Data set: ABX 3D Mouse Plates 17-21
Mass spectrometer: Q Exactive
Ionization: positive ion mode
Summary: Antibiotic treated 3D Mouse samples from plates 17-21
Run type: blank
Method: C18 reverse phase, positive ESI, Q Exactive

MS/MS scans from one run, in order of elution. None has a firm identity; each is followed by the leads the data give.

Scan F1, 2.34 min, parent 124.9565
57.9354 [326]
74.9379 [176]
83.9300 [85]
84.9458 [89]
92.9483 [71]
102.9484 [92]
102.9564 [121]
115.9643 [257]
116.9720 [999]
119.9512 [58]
Reads as inorganic or metal-containing ion.

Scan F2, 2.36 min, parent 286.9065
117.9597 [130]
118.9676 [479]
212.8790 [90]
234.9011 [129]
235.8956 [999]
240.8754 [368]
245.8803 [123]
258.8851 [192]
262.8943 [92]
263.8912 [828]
Reads as inorganic or metal-containing ion.

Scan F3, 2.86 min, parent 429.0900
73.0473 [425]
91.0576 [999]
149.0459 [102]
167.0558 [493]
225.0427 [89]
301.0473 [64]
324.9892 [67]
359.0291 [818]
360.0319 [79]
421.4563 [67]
Reads as siloxane background ion.

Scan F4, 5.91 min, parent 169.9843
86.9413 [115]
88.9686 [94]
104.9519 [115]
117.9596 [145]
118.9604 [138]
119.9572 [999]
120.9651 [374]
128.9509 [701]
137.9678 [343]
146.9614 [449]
Reads as inorganic or metal-containing ion.

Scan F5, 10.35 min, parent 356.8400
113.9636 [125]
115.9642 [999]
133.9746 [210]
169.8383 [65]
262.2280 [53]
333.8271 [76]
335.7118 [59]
Reads as inorganic or metal-containing ion.

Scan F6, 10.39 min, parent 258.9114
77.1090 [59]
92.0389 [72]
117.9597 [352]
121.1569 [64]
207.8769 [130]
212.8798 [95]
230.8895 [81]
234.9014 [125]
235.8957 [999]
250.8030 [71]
Reads as inorganic or metal-containing ion.

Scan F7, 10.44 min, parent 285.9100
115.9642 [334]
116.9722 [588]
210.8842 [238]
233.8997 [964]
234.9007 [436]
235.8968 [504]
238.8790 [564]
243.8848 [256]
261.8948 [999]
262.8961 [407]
Reads as inorganic or metal-containing ion.
